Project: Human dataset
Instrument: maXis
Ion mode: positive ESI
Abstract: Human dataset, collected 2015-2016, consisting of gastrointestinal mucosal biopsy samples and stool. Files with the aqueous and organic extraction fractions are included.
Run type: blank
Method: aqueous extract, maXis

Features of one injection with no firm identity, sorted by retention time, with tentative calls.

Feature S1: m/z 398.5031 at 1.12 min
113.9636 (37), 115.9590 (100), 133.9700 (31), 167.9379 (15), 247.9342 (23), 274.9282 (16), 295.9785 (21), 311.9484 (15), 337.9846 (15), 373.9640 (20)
Reads as inorganic or metal-containing ion. This scan alone may not settle the call. Estimated probability 0.78.

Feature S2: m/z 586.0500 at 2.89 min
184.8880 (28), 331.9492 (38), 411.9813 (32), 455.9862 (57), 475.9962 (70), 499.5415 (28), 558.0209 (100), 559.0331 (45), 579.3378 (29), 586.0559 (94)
Losses from the precursor: C2H4 to 558.0209.

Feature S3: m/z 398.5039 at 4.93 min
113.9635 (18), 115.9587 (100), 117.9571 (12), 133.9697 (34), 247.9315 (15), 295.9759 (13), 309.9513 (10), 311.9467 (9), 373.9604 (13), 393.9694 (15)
Reads as inorganic or metal-containing ion. Estimated probability 0.80.

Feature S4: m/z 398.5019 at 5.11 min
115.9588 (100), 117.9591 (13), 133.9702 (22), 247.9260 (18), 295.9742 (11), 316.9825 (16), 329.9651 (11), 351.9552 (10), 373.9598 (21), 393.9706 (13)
Reads as inorganic or metal-containing ion. Estimated probability 0.80.

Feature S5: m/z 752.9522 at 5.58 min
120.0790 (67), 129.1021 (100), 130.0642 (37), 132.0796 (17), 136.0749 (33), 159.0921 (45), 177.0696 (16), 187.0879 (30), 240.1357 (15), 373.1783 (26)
Unknown.

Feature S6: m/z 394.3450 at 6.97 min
134.0954 (16, C9H12N+), 135.0994 (2), 150.9842 (1), 184.9863 (2), 322.2529 (4, C23H32N+ loss of C5H12), 323.2566 (6), 324.2620 (1), 374.9156 (1), 388.9504 (1), 394.3453 (100, C28H44N+ (precursor))
Tentatively DODPA, CC(C)(C)CC(C)(C)c1ccc(Nc2ccc(C(C)(C)CC(C)(C)C)cc2)cc1 (C28H43N, [M+H]+). Likely class: Benzene and substituted derivatives. Estimated probability 0.54.
Ranked candidates for C28H43N [M+H]+: DODPA, CC(C)(C)CC(C)(C)c1ccc(Nc2ccc(C(C)(C)CC(C)(C)C)cc2)cc1, p=0.54; CCC(C)CC(C)(C)c1ccc(Nc2ccc(C(C)(C)CC(C)(C)C)cc2)cc1, p=0.06; not listed, p=0.40

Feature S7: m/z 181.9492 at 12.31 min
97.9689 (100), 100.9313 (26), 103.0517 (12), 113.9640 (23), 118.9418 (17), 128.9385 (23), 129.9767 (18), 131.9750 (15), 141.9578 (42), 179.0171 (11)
Reads as inorganic or metal-containing ion. This scan alone may not settle the call. Estimated probability 0.74.

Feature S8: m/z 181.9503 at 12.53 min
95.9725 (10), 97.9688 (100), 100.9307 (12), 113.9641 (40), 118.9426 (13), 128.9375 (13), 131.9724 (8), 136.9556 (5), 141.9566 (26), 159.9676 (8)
Reads as inorganic or metal-containing ion. Estimated probability 0.80.

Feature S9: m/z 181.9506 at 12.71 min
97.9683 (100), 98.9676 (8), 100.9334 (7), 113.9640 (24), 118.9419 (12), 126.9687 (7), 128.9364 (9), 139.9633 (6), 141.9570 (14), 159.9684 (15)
Reads as inorganic or metal-containing ion. Estimated probability 0.80.

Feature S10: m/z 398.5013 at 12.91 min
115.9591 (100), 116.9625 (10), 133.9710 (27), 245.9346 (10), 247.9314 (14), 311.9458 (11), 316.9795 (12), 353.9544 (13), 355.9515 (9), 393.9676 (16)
Reads as inorganic or metal-containing ion. Estimated probability 0.80.

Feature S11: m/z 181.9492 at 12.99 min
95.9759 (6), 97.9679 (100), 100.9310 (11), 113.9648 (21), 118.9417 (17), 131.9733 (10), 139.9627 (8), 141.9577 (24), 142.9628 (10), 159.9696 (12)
Reads as inorganic or metal-containing ion. Estimated probability 0.80.

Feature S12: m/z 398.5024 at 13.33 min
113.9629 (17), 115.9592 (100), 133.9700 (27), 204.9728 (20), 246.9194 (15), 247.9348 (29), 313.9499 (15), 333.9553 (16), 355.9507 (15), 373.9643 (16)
Reads as inorganic or metal-containing ion. This scan alone may not settle the call. Estimated probability 0.72.

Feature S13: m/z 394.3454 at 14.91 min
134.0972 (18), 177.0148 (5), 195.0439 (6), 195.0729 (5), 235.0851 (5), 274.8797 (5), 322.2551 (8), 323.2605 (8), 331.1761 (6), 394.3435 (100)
Ion formula probably C28H44N+. This scan alone may not settle the call.

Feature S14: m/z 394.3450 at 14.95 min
134.0963 (20, C9H12N+), 135.0990 (2), 144.8274 (1), 216.2395 (2), 322.2535 (4, C23H32N+ loss of C5H12), 323.2591 (6), 324.2605 (3), 331.2546 (1), 379.2652 (1), 394.3443 (100, C28H44N+ (precursor))
Tentatively DODPA, CC(C)(C)CC(C)(C)c1ccc(Nc2ccc(C(C)(C)CC(C)(C)C)cc2)cc1 (C28H43N, [M+H]+). Estimated probability 0.63.
Ranked candidates for C28H43N [M+H]+: DODPA, CC(C)(C)CC(C)(C)c1ccc(Nc2ccc(C(C)(C)CC(C)(C)C)cc2)cc1, p=0.63; CCC(C)CC(C)(C)c1ccc(Nc2ccc(C(C)(C)CC(C)(C)C)cc2)cc1, p=0.07; not listed, p=0.30

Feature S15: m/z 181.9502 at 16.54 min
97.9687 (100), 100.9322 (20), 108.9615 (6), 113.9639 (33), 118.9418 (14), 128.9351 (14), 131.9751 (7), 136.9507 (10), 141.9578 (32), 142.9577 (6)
Reads as inorganic or metal-containing ion. Estimated probability 0.80.

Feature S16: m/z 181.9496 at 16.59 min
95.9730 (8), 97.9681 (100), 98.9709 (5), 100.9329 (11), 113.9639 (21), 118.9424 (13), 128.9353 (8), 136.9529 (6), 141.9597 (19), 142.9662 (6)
Reads as inorganic or metal-containing ion. Estimated probability 0.80.

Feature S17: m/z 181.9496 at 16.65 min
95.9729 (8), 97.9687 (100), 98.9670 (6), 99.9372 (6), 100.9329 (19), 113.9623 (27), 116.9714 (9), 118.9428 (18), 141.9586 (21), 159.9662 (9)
Reads as inorganic or metal-containing ion. Estimated probability 0.80.

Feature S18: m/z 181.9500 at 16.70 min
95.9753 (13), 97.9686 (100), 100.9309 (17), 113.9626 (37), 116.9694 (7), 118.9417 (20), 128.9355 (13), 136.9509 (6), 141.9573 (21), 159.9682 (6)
Reads as inorganic or metal-containing ion. Estimated probability 0.80.
